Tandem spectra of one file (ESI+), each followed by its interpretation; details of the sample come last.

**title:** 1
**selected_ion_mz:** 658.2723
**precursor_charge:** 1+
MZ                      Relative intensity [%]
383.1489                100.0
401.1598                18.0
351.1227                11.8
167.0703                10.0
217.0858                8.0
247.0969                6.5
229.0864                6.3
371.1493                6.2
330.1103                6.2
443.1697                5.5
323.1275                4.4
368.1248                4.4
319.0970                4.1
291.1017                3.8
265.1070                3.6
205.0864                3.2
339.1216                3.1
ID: Ion C30H44NO15+, likely [M+NH4]+ of C30H40O15; structure open. Some main peaks are unassigned, so the spectrum may be mixed. RT 265 s.

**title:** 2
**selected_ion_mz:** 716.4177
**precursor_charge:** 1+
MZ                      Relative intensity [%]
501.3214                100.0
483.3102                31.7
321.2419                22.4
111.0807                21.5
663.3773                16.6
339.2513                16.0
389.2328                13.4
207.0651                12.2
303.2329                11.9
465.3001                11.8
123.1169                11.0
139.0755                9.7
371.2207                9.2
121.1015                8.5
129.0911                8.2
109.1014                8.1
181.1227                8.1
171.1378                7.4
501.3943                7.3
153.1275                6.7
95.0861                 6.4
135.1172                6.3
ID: Tentative formulas, best first: C43H58NO8+ (95% of fragment height). By mass alone: 171.1378 C10H19O2+, 153.1275 C10H17O+, 135.1172 C10H15+, 129.0911 C7H13O2+, 123.1169 C9H15+, 121.1015 C9H13+, 111.0807 C7H11O+, 109.1014 C8H13+, 95.0861 C7H11+. RT 266 s.

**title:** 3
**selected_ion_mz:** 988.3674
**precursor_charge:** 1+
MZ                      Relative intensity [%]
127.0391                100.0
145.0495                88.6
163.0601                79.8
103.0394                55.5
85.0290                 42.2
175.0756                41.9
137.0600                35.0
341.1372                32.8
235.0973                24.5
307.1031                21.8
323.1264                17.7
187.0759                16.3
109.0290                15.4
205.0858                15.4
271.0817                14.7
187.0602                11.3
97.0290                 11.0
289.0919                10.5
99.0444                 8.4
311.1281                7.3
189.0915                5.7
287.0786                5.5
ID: Tentative composition C44H62NO24+. Confidence 0.88. RT 266 s.
Peak assignments: m/z 85.0290 C4H5O2+; m/z 97.0290 C5H5O2+; m/z 99.0444 C5H7O2+; m/z 103.0394 C4H7O3+; m/z 109.0290 C6H5O2+; m/z 127.0391 C6H7O3+; m/z 137.0600 C8H9O2+; m/z 145.0495 C6H9O4+; m/z 163.0601 C6H11O5+; m/z 175.0756 C11H11O2+; m/z 187.0602 C8H11O5+; m/z 187.0759 C12H11O2+; m/z 189.0915 C12H13O2+; m/z 205.0858 C12H13O3+; m/z 235.0973 C13H15O4+; m/z 271.0817 C12H15O7+; m/z 289.0919 C12H17O8+; m/z 307.1031 C12H19O9+; m/z 311.1281 C19H19O4+

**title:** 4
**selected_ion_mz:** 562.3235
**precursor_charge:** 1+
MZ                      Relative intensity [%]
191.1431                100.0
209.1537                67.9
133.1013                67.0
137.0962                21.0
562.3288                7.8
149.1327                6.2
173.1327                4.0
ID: Tentative composition C27H48NO11+. Another ion of the same compound would help confirm this. Confidence 0.69. RT 270 s.
Peak assignments: m/z 133.1013 C10H13+; m/z 137.0962 C9H13O+; m/z 149.1327 C11H17+; m/z 191.1431 C13H19O+; m/z 209.1537 C13H21O2+; m/z 562.3288 C27H48NO11+ (precursor)

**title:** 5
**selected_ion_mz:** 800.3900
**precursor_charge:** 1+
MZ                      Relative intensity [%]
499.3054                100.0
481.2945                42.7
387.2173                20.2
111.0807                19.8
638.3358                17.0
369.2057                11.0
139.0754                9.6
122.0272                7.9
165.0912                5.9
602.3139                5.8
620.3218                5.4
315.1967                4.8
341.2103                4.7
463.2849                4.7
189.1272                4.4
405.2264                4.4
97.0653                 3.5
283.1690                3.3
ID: Ion C39H62NO14S+, likely [M+H]+ of C39H61NO14S; structure open. Confidence 0.74. RT 272 s.
Chance of each structure for C39H61NO14S [M+H]+: CC1(C)C(=O)C(OC2OC(CO)C(O)C(O)C2O)CC2C1=CCC1C2(C)C(=O)CC2(C)C(C(C)(O)C(=O)CC(SCC(N)C(=O)O)C(C)(C)O)C(O)CC12C (in silico) 0.14; something else 0.86
Peak assignments: m/z 111.0807 C7H11O+; m/z 122.0272 C3H8NO2S+; m/z 139.0754 C8H11O2+; m/z 165.0912 C10H13O2+; m/z 189.1272 C13H17O+; m/z 315.1967 C20H27O3+; m/z 341.2103 C22H29O3+; m/z 369.2057 C23H29O4+; m/z 387.2173 C23H31O5+; m/z 463.2849 C30H39O4+; m/z 481.2945 C30H41O5+; m/z 499.3054 C30H43O6+; m/z 602.3139 C33H48NO7S+; m/z 620.3218 C36H46NO8+; m/z 638.3358 C33H52NO9S+

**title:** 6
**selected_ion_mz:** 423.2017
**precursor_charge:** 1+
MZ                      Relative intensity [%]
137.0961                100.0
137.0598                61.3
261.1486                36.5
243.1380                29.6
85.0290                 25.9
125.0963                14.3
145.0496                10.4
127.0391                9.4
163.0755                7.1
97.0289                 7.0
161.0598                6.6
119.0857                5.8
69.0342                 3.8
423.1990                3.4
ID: Ion C22H31O8+, likely [M+H]+ of C22H30O8; structure open. Confidence 0.72. RT 273 s.
Peak assignments: m/z 85.0290 C4H5O2+; m/z 97.0289 C5H5O2+; m/z 119.0857 C9H11+; m/z 125.0963 C8H13O+; m/z 127.0391 C6H7O3+; m/z 137.0598 C8H9O2+; m/z 137.0961 C9H13O+; m/z 145.0496 C6H9O4+; m/z 161.0598 C10H9O2+; m/z 163.0755 C10H11O2+; m/z 243.1380 C16H19O2+; m/z 261.1486 C16H21O3+; m/z 423.1990 C22H31O8+ (precursor)

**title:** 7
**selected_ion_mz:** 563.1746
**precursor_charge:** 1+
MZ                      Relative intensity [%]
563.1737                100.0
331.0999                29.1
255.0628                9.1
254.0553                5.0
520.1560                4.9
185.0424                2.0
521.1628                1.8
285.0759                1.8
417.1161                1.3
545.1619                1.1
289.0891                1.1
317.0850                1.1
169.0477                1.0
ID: [M+Na]+ of C25H32O13; a weak lead is CC(=O)c1c(C)cc2c(O)ccc(OC3OC(COC4OC(C)C(O)C(O)C4O)C(O)C(O)C3O)c2c1O or something close to it. Class: Organooxygen compounds. Confidence 0.52. RT 276 s.
Chance of each structure for C25H32O13 [M+Na]+: CC(=O)c1c(C)cc2c(O)ccc(OC3OC(COC4OC(C)C(O)C(O)C4O)C(O)C(O)C3O)c2c1O 0.19; something else 0.81
Peak assignments: m/z 185.0424 C6H10NaO5+; m/z 254.0553 C13H11NaO4+•; m/z 255.0628 C13H12NaO4+; m/z 285.0759 C16H13O5+; m/z 331.0999 C12H20NaO9+; m/z 417.1161 C19H22NaO9+; m/z 521.1628 C23H30NaO12+ loss of C2H2O; m/z 563.1737 C25H32NaO13+ (precursor)

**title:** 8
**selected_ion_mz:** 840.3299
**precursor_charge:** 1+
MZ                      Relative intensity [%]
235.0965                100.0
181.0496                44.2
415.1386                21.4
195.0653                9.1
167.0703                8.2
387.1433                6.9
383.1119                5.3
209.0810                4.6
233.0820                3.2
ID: Ion C39H54NO19+, likely [M+NH4]+ of C39H50O19; structure open. Class: Lignan glycosides. Confidence 0.71. RT 280 s.
Peak assignments: m/z 167.0703 C9H11O3+; m/z 181.0496 C9H9O4+; m/z 195.0653 C10H11O4+; m/z 209.0810 C11H13O4+; m/z 235.0965 C13H15O4+; m/z 383.1119 C21H19O7+; m/z 387.1433 C21H23O7+; m/z 415.1386 C22H23O8+

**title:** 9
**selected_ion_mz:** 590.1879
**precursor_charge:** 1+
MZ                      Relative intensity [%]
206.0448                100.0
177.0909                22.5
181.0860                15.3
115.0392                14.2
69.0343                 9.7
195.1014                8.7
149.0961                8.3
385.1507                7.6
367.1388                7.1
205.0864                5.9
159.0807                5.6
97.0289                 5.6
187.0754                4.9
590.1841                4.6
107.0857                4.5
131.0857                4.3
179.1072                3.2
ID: Tentative composition C28H32NO13+. Confidence 0.74. RT 282 s.
Peak assignments: m/z 69.0343 C4H5O+; m/z 97.0289 C5H5O2+; m/z 107.0857 C8H11+; m/z 115.0392 C5H7O3+; m/z 131.0857 C10H11+; m/z 149.0961 C10H13O+; m/z 159.0807 C11H11O+; m/z 177.0909 C11H13O2+; m/z 181.0860 C10H13O3+; m/z 187.0754 C12H11O2+; m/z 195.1014 C11H15O3+; m/z 205.0864 C12H13O3+; m/z 206.0448 C10H8NO4+; m/z 367.1388 C18H23O8+; m/z 385.1507 C18H25O9+; m/z 590.1841 C28H32NO13+ (precursor)

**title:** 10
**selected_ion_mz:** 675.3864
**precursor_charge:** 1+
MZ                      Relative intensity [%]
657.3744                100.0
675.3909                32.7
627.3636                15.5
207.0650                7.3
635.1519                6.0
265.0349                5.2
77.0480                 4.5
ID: Tentative formulas, best first: C36H55N2O10+ (81% of fragment height). Top candidate: [M+H]+ of C36H54N2O10. Under C36H55N2O10+: assigned ions: 657.3744 C36H53N2O9+, 627.3636 C35H51N2O8+, 265.0349 C12H9O7+, 207.0650 C11H11O4+. Precursor loses H2O to 657.3744. RT 284 s.

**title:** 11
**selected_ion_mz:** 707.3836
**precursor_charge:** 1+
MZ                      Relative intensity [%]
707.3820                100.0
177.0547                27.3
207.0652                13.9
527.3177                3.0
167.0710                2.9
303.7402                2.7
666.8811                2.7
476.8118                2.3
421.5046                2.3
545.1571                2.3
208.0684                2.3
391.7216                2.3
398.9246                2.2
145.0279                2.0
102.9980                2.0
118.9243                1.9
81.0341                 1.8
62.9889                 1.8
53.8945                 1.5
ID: Ion C32H60NaO15+, likely [M+Na]+ of C32H60O15; structure open. Another ion of the same compound would help confirm this. Confidence 0.70. RT 284 s.
Peak assignments: m/z 81.0341 C5H5O+; m/z 145.0279 C9H5O2+; m/z 167.0710 C9H11O3+; m/z 177.0547 C10H9O3+; m/z 207.0652 C11H11O4+; m/z 527.3177 C26H48NaO9+; m/z 707.3820 C32H60NaO15+ (precursor)

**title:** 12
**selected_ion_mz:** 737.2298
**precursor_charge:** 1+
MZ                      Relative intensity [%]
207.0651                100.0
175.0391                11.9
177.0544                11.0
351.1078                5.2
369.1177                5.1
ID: Ion C34H41O18+, likely [M+H-H2O]+ of C34H42O19; structure open. Confidence 0.92. RT 284 s.
Chance of each structure for C34H42O19 [M+H-H2O]+: 1,2-Disinapoylgentiobiose, COc1cc(C=CC(=O)OC2OC(COC3OC(CO)C(O)C(O)C3O)C(O)C(O)C2OC(=O)C=Cc2cc(OC)c(O)c(OC)c2)cc(OC)c1O 0.06; 3',6-Disinapoylsucrose, COc1cc(C=CC(=O)OCC2OC(OC3(CO)OC(CO)C(O)C3OC(=O)C=Cc3cc(OC)c(O)c(OC)c3)C(O)C(O)C2O)cc(OC)c1O 0.06; COc1cc(C=CC(=O)OCC2OC(CO)(OC3OC(CO)C(O)C(OC(=O)C=Cc4cc(OC)c(O)c(OC)c4)C3O)C(O)C2O)cc(OC)c1O 0.03; something else 0.85
Peak assignments: m/z 175.0391 C10H7O3+; m/z 177.0544 C10H9O3+; m/z 207.0651 C11H11O4+; m/z 351.1078 C17H19O8+; m/z 369.1177 C17H21O9+

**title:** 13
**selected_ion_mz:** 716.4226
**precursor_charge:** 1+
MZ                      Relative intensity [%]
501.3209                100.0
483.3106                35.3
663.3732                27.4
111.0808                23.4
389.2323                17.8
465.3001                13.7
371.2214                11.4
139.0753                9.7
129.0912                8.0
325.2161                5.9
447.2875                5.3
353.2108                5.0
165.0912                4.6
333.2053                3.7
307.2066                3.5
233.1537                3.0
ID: Ion C36H62NO13+, likely [M+NH4]+ of C36H58O13; structure open. Some main peaks are unassigned, so the spectrum may be mixed. RT 294 s.

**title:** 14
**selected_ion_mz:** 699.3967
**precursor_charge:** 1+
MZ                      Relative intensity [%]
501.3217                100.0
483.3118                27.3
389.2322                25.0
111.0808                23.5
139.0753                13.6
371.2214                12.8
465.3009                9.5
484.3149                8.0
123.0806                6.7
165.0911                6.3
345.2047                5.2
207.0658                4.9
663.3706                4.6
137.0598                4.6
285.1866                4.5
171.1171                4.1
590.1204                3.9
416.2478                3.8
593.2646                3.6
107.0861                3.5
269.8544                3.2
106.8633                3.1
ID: Tentative composition C36H59O13+. Confidence 0.80. RT 297 s.
Peak assignments: m/z 111.0808 C7H11O+; m/z 123.0806 C8H11O+; m/z 137.0598 C8H9O2+; m/z 139.0753 C8H11O2+; m/z 165.0911 C10H13O2+; m/z 171.1171 C13H15+; m/z 207.0658 C11H11O4+; m/z 371.2214 C23H31O4+; m/z 389.2322 C23H33O5+; m/z 501.3217 C30H45O6+

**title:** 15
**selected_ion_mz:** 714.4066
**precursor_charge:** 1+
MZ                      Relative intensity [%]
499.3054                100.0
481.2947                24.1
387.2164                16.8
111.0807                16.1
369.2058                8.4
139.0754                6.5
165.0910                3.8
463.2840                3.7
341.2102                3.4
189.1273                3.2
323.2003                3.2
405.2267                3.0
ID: Ion C36H60NO13+, likely [M+NH4]+ of C36H56O13; structure open. Some main peaks are unassigned, so the spectrum may be mixed. RT 302 s.

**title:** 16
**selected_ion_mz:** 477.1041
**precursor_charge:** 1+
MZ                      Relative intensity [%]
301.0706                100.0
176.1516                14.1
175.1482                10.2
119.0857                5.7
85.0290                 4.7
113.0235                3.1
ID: [M+H]+ of C22H20O12; a weak lead is Rhamnocitrin 3-glucuronide, COc1cc(O)c2c(=O)c(OC3OC(C(=O)O)C(O)C(O)C3O)c(-c3ccc(O)cc3)oc2c1 or something close to it. Confidence 0.51. RT 311 s.
Chance of each structure for C22H20O12 [M+H]+: Rhamnocitrin 3-glucuronide, COc1cc(O)c2c(=O)c(OC3OC(C(=O)O)C(O)C(O)C3O)c(-c3ccc(O)cc3)oc2c1 0.06; Cc1c(O)cc(O)c2c(=O)c(OC3OC(C(=O)O)C(O)C(O)C3O)c(-c3ccc(O)cc3)oc12 (in silico) 0.04; something else 0.90
Peak assignments: m/z 85.0290 C4H5O2+; m/z 119.0857 C9H11+; m/z 301.0706 C16H13O6+

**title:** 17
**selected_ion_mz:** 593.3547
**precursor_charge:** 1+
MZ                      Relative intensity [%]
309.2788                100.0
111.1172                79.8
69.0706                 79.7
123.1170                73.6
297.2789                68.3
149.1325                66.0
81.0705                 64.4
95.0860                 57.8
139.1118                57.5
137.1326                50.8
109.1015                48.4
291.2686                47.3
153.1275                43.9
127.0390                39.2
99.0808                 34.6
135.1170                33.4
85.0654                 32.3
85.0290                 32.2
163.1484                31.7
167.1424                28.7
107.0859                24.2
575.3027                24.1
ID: Ion C29H53O12+, likely [M+H]+ of C29H52O12; structure open. Confidence 0.73. RT 315 s.
Peak assignments: m/z 69.0706 C5H9+; m/z 81.0705 C6H9+; m/z 85.0290 C4H5O2+; m/z 85.0654 C5H9O+; m/z 95.0860 C7H11+; m/z 99.0808 C6H11O+; m/z 107.0859 C8H11+; m/z 109.1015 C8H13+; m/z 111.1172 C8H15+; m/z 123.1170 C9H15+; m/z 127.0390 C6H7O3+; m/z 135.1170 C10H15+; m/z 137.1326 C10H17+; m/z 139.1118 C9H15O+; m/z 149.1325 C11H17+; m/z 153.1275 C10H17O+; m/z 163.1484 C12H19+; m/z 167.1424 C11H19O+; m/z 291.2686 C20H35O+; m/z 297.2789 C19H37O2+; m/z 309.2788 C20H37O2+

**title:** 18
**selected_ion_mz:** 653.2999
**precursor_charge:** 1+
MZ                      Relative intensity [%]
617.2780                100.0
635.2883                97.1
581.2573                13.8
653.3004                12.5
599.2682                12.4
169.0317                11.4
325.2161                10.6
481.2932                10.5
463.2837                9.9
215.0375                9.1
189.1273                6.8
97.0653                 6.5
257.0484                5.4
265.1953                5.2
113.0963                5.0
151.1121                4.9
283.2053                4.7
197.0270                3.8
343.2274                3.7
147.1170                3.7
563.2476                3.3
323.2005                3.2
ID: Tentative formulas, best first: C33H49O11S+ (95% of fragment height). Precursor loses H2O to 635.2883, 2 H2O to 617.2780, 3 H2O to 599.2682. By mass alone: 97.0653 C6H9O+. RT 322 s.

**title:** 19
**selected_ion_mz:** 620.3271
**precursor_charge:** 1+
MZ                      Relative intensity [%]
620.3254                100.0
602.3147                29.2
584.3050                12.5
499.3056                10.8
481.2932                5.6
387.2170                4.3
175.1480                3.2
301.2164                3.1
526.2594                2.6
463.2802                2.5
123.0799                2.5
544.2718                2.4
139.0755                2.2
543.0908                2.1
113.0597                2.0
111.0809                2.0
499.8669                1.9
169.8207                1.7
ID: Tentative composition C29H50NO13+. Another ion of the same compound would help confirm this. RT 326 s.

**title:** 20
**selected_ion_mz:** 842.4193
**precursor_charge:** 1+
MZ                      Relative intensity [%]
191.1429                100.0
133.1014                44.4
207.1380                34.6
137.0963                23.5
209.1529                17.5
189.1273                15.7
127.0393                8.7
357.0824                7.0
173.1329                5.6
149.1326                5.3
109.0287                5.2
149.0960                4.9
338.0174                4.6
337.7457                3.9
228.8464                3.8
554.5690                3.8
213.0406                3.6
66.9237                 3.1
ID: Ion C41H64NO17+, likely [M+NH4]+ of C41H60O17; structure open. This scan alone may not settle the call. Confidence 0.80. RT 330 s.
Peak assignments: m/z 109.0287 C6H5O2+; m/z 127.0393 C6H7O3+; m/z 133.1014 C10H13+; m/z 137.0963 C9H13O+; m/z 149.0960 C10H13O+; m/z 149.1326 C11H17+; m/z 173.1329 C13H17+; m/z 189.1273 C13H17O+; m/z 191.1429 C13H19O+; m/z 207.1380 C13H19O2+; m/z 209.1529 C13H21O2+; m/z 357.0824 C15H17O10+

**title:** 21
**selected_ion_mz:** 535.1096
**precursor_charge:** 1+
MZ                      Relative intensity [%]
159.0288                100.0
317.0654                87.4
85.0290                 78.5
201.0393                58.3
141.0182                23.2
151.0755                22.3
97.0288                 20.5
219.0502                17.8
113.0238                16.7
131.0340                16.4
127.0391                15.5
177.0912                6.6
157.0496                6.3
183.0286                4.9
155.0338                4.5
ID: [M+H]+ of C24H22O14; a weak lead is COc1cc(-c2oc3cc(O)cc(O)c3c(=O)c2OC2OC(C(=O)O)C(O)C(O)C2OC(C)=O)ccc1O or something close to it. Class: Flavonoids. Confidence 0.52. RT 330 s.
Chance of each structure for C24H22O14 [M+H]+: COc1cc(-c2oc3cc(O)cc(O)c3c(=O)c2OC2OC(C(=O)O)C(O)C(O)C2OC(C)=O)ccc1O 0.37; something else 0.63
Peak assignments: m/z 85.0290 C4H5O2+; m/z 97.0288 C5H5O2+; m/z 113.0238 C5H5O3+; m/z 127.0391 C6H7O3+; m/z 131.0340 C5H7O4+; m/z 141.0182 C6H5O4+; m/z 151.0755 C9H11O2+; m/z 155.0338 C7H7O4+; m/z 157.0496 C7H9O4+; m/z 159.0288 C6H7O5+; m/z 177.0912 C11H13O2+; m/z 183.0286 C8H7O5+; m/z 201.0393 C8H9O6+; m/z 219.0502 C8H11O7+; m/z 317.0654 C16H13O7+

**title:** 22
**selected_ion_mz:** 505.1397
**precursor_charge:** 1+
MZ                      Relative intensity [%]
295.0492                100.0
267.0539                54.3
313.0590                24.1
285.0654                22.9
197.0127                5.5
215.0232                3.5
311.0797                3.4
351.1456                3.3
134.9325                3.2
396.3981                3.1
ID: Tentative formulas, best first: C22H25N4O8S+ (80% of fragment height). RT 334 s.

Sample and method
Organism or sample type: Phormium tenax
Acquired on: Orbitrap Fusion
Study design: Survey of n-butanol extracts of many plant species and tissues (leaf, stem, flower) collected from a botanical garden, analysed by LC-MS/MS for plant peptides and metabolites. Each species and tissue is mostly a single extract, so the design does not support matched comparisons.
Setting: botanical garden, adult live plants
Material: leaf
Dataset: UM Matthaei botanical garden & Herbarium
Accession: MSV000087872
